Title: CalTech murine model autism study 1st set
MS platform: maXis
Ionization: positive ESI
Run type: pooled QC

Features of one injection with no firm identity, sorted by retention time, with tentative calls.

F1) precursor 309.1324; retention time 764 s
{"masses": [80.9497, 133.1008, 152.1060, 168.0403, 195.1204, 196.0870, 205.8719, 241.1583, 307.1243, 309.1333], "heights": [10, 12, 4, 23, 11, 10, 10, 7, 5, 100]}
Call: Precursor loses C6H8O6 to 133.1008. No formula scored well. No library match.

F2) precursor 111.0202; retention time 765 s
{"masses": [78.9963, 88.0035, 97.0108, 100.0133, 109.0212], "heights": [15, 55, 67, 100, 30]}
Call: Tentative composition C2H8O3P+. This scan alone may not settle the call. Much of the strong signal is not assigned to this ion.

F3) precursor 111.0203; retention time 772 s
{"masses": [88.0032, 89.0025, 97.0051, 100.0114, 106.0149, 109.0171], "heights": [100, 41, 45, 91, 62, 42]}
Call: Tentative composition C2H8O3P+. This scan alone may not settle the call.

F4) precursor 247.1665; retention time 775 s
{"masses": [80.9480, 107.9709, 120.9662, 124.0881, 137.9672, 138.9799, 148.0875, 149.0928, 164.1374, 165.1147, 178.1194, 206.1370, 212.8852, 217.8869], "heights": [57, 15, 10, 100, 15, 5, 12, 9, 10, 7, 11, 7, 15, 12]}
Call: Tentative composition C12H19N6+. This scan alone may not settle the call.

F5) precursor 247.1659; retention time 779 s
{"masses": [80.9487, 83.0611, 107.9647, 124.0867, 125.0917, 125.8816, 162.9058, 165.1129, 190.0963, 206.1393, 222.8603, 231.9904, 234.8660], "heights": [12, 8, 15, 100, 4, 4, 6, 6, 5, 4, 12, 7, 6], "ann": ["", "C4H7N2+", "", "C6H10N3+", "", "", "", "C8H13N4+ (C4H6N2 lost)", "", "", "", "", ""]}
Call: Tentative composition C12H19N6+.

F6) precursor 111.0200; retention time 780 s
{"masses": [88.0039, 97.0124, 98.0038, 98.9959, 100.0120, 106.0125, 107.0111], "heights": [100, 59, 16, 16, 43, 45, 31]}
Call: The ion is C2H8O3P+. This scan alone may not settle the call. Much of the strong signal is not assigned to this ion.

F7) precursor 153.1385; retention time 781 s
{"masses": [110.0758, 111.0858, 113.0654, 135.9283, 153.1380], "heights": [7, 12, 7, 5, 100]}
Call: Tentative composition C9H17N2+.

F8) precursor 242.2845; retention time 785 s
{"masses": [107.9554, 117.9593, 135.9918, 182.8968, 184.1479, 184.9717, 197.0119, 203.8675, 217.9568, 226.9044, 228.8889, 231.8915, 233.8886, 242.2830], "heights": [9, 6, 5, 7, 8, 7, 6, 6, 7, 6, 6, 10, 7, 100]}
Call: Tentative composition C16H36N+.

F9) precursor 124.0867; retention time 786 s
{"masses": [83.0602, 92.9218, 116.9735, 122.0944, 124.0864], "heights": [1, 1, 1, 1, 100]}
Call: Tentative composition C6H10N3+.

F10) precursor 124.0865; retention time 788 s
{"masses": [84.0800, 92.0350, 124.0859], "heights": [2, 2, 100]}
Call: The ion is C6H10N3+. This scan alone may not settle the call.

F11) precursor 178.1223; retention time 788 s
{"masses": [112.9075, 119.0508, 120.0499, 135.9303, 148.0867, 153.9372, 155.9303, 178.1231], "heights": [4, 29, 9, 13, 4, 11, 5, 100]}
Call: The ion is C11H16NO+. This scan alone may not settle the call.

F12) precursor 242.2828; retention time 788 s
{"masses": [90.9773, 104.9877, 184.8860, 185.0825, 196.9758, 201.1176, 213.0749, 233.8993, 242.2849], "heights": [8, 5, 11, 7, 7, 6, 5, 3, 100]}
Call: Tentative composition C16H36N+. This scan alone may not settle the call.

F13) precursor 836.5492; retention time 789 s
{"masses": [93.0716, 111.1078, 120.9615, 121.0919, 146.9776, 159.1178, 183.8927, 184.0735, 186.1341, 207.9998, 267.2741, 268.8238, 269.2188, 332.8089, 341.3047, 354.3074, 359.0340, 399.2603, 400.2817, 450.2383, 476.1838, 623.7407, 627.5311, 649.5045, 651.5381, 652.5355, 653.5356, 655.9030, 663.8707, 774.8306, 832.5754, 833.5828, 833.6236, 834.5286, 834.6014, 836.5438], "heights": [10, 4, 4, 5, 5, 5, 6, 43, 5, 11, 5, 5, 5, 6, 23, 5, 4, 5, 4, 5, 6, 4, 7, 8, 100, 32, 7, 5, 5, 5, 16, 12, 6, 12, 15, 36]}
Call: Tentative composition C46H79NO10P+. This scan alone may not settle the call.

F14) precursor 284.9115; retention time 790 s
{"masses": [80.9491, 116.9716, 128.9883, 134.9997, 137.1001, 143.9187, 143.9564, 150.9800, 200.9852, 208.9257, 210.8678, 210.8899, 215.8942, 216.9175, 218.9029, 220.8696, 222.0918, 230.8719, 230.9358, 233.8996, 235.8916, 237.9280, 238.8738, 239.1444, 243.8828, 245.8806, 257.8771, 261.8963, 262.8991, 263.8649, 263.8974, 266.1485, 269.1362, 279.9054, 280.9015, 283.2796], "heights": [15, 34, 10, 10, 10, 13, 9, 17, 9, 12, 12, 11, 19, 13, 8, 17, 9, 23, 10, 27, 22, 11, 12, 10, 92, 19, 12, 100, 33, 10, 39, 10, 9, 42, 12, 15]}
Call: Reads as inorganic or metal-containing ion. This scan alone may not settle the call.

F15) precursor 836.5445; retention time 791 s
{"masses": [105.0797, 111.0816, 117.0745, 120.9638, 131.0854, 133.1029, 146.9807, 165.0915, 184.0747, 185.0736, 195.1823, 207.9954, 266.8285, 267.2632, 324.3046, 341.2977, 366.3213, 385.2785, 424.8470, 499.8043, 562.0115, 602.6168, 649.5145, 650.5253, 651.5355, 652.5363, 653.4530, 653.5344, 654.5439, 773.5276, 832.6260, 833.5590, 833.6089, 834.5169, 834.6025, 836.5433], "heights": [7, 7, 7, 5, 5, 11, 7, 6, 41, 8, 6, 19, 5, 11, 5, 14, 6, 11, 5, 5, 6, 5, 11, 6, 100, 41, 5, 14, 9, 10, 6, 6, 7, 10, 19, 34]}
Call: The ion is C46H79NO10P+.
